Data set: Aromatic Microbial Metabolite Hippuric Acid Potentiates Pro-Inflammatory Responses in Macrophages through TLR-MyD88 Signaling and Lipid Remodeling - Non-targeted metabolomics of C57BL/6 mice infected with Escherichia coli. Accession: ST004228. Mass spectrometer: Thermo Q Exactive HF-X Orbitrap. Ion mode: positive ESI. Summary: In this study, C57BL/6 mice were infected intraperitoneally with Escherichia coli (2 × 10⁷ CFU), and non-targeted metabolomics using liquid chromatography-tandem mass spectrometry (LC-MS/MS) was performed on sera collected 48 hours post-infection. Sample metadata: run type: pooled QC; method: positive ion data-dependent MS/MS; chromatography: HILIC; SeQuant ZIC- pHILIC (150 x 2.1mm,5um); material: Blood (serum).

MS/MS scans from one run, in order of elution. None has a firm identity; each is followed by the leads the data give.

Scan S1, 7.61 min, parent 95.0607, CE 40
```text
54.0342:6 [C3H4N+ (C2H3N lost)]
55.0545:3 [C4H7+ (CN2 lost)]
67.0545:16
68.0498:14 [C4H6N+ (HCN lost)]
93.0701:3
95.0607:100 [precursor]
```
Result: The ion is C5H7N2+.

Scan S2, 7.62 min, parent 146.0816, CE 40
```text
87.0444:5 [C4H7O2+ (C2H5NO lost)]
100.0759:100 [C5H10NO+ (CH2O2 lost)]
128.0701:6 [C6H10NO2+ (H2O lost)]
146.0815:41 [precursor]
```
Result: Ion C6H12NO3+, likely [M+H]+ of C6H11NO3; structure open.
Ranked candidates for C6H11NO3 [M+H]+: 7% O=C(O)C1CCC(O)CN1; 5% N-(2-Carboxymethyl)-morpholine, O=C(O)CN1CCOCC1; 4% N-butyrylglycine, CCCC(=O)NCC(=O)O; 84% other

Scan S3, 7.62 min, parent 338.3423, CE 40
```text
55.0546:17 [C4H7+]
57.0702:22 [C4H9+]
69.0701:25 [C5H9+]
81.0702:13 [C6H9+]
83.0857:24 [C6H11+]
95.0857:13 [C7H11+]
97.1016:22 [C7H13+]
303.3062:12 [C22H39+ (H2O + NH3 lost)]
321.3158:22 [C22H41O+ (NH3 lost)]
338.3424:100 [precursor]
```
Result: Ion C22H44NO+, likely [M+H]+ of C22H43NO; structure open.

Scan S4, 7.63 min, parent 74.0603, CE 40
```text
56.0499:3 [C3H6N+ (H2O lost)]
71.0280:1
74.0603:100 [precursor]
```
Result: The ion is C3H8NO+. May be an in-source fragment. The spectrum may be mixed.

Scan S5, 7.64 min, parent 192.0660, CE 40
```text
85.0284:3
119.0498:8 [C8H7O+ (C2H3NO2 lost)]
146.0605:100 [C9H8NO+ (CH2O2 lost)]
147.0639:48
174.0407:3
192.0644:14 [precursor]
```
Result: Tentatively 5-hydroxyindole-3-acetic acid, O=C(O)Cc1c[nH]c2ccc(O)cc12 (C10H9NO3, [M+H]+). Likely class: Indoles and derivatives.
Ranked candidates for C10H9NO3 [M+H]+: 55% 5-hydroxyindole-3-acetic acid, O=C(O)Cc1c[nH]c2ccc(O)cc12; 7% (2-oxo-2,3-dihydro-1H-indol-3-yl)acetic acid, O=C(O)CC1C(O)=Nc2ccccc21; 38% other

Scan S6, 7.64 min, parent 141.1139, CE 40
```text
51.0079:13
85.0764:69 [C4H9N2+ (C2H4N2 lost)]
98.0718:21 [C4H8N3+ (C2H5N lost)]
112.0874:100 [C5H10N3+ (CH3N lost)]
141.1139:93 [precursor]
```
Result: Likely Methenamine, C1N2CN3CN1CN(C2)C3 or a close isomer (C6H12N4, [M+H]+).
Ranked candidates for C6H12N4 [M+H]+: 15% Methenamine, C1N2CN3CN1CN(C2)C3; 85% other

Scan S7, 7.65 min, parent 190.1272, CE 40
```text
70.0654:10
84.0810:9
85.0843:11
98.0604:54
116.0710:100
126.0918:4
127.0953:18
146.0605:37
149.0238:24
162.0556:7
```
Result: The ion is C8H17N2O3+. What was isolated is the M+1 isotope of that ion. The spectrum may be mixed.

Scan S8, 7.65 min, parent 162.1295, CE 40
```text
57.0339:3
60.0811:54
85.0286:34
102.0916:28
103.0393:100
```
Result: Low-mass fragments fit 60.0811 C3H10N+. The spectrum may be mixed.

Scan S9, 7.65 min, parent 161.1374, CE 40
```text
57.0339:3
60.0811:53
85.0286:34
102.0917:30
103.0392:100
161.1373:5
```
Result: Not annotated. The spectrum may be mixed.

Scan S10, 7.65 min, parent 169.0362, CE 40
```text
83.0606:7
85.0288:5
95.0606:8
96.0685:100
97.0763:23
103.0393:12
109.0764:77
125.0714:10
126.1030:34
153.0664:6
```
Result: The ion is C5H5N4O3+. This scan alone may not settle the call. Some main peaks are unassigned, so the spectrum may be mixed.

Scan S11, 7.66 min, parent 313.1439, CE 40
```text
56.0498:2
91.0545:100 [C7H7+]
105.0453:3
148.1124:2
149.0237:38 [C8H5O3+ (C11H16O lost)]
165.1393:2
193.1338:9
221.1302:2
239.1410:2
```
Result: Likely Benzyl butyl phthalate, CCCCOC(=O)c1ccccc1C(=O)OCc1ccccc1 or a close isomer (C19H20O4, [M+H]+).
Ranked candidates for C19H20O4 [M+H]+: 86% Benzyl butyl phthalate, CCCCOC(=O)c1ccccc1C(=O)OCc1ccccc1; 14% other

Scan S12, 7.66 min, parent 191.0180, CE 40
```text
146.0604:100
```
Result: The ion is C5H4N4NaO3+. This ion alone may not settle the call. Some main peaks are unassigned, so the spectrum may be mixed. The spectrum may be mixed.

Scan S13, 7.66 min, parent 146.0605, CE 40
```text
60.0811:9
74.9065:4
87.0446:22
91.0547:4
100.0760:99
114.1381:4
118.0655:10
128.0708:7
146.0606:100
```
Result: The ion is C9H8NO+. May be an in-source fragment. The spectrum may be mixed.

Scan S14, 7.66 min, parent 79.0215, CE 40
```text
61.0110:18 [C2H5S+ (H2O lost)]
62.0188:3
62.9902:1
63.9981:51
79.0214:100 [precursor]
```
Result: Likely Dimethyl sulfoxide, C[S+](C)[O-] or a close isomer (C2H6OS, [M+H]+).
Ranked candidates for C2H6OS [M+H]+: 45% Dimethyl sulfoxide, C[S+](C)[O-]; 55% other

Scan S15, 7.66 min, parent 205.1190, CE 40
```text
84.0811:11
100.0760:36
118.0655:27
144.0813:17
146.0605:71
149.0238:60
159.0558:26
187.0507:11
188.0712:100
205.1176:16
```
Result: Low-mass fragments fit 100.0760 C5H10NO+, 84.0811 C5H10N+. The spectrum may be mixed.
